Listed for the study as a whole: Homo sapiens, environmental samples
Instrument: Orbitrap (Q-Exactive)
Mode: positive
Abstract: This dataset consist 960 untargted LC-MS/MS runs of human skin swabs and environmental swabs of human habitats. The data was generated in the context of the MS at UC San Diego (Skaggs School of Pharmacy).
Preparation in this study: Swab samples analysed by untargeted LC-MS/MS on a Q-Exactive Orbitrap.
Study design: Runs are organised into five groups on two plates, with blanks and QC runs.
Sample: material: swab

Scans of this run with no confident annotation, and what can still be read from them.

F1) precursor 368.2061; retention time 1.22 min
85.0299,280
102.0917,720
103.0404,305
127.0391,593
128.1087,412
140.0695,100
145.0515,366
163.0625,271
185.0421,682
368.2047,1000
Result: Small ions: 145.0515 C7H5N4+, 127.0391 C6H7O3+, 102.0917 C5H12NO+.

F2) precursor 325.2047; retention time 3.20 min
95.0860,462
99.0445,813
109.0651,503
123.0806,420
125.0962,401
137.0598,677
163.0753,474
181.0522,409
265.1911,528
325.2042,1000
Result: Small ions: 109.0651 C7H9O+, 99.0445 C5H7O2+, 95.0860 C7H11+.

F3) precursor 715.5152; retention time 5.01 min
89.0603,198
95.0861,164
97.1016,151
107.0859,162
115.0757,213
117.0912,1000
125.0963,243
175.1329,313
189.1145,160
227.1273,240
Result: Small ions: 117.0912 C6H13O2+, 115.0757 C6H11O2+, 107.0859 C8H11+, 97.1016 C7H13+, 95.0861 C7H11+, 89.0603 C4H9O2+.

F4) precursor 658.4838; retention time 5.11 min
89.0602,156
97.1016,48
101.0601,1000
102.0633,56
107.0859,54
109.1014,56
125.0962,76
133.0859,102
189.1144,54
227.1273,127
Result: Small ions: 133.0859 C6H13O3+, 109.1014 C8H13+, 107.0859 C8H11+, 101.0601 C5H9O2+, 89.0602 C4H9O2+.

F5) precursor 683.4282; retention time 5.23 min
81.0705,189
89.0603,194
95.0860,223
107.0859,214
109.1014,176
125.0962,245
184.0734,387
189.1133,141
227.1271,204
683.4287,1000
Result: Small ions: 109.1014 C8H13+, 107.0859 C8H11+, 95.0860 C7H11+, 89.0603 C4H9O2+, 81.0705 C6H9+.

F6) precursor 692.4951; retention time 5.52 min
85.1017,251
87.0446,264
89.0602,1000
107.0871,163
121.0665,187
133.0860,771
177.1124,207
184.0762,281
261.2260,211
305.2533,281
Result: Small ions: 133.0860 C6H13O3+, 89.0602 C4H9O2+, 87.0446 C4H7O2+, 85.1017 C6H13+.

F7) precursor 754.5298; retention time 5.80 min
85.0766,91
87.0455,92
89.0602,177 = C4H9O2+
95.0861,65 = C7H11+
101.0613,80
115.0756,71 = C6H11O2+
117.0912,138 = C6H13O2+
133.0860,119 = C6H13O3+
283.2630,1000 = C18H35O2+
284.2659,200
Result: C38H76NO13+; most likely C38H72O13 as [M+NH4]+. No structure assigned. (p = 0.73).
Ranked candidates for C38H72O13 [M+NH4]+: 0.10 CCCCCCCCCCCCCCCC(=O)OCCOCCOCCOCCOCCOCCOCCOCCOC(=O)CCCCC(=O)O; 0.90 not listed

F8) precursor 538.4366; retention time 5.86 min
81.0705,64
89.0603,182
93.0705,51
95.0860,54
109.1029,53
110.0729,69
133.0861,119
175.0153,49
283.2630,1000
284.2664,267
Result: Small ions: 133.0861 C6H13O3+, 95.0860 C7H11+, 93.0705 C7H9+, 89.0603 C4H9O2+, 81.0705 C6H9+.

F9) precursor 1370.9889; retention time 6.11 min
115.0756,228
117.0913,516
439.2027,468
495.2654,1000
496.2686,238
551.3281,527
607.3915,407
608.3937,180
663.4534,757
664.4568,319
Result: Small ions: 117.0913 C6H13O2+, 115.0756 C6H11O2+.

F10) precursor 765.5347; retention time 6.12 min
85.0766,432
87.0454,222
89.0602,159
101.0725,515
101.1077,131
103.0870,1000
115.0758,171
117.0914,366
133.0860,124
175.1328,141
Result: Best ion formula, uncertain: C38H78NaO13+. This ion alone may not settle the call. Some main peaks are unassigned, so the spectrum may be mixed.

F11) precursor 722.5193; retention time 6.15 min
87.0446,569 = C4H7O2+
89.0603,392
97.0663,203
99.0819,217
115.0756,908 = C6H11O2+
117.0912,1000 = C6H13O2+
133.0876,237
157.1246,231
175.1329,571 = C9H19O3+
233.1782,288 = C15H23NO+•
Result: Best ion formula, uncertain: C41H72NO9+. (p = 0.59)

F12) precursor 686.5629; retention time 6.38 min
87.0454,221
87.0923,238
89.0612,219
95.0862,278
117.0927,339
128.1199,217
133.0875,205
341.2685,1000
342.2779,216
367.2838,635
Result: Small ions: 95.0862 C7H11+, 87.0923 C4H11N2+.

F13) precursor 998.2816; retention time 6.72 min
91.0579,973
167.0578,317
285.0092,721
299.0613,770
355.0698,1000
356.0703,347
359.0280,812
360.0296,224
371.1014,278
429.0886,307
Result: Reads as siloxane background ion. (p = 0.95)
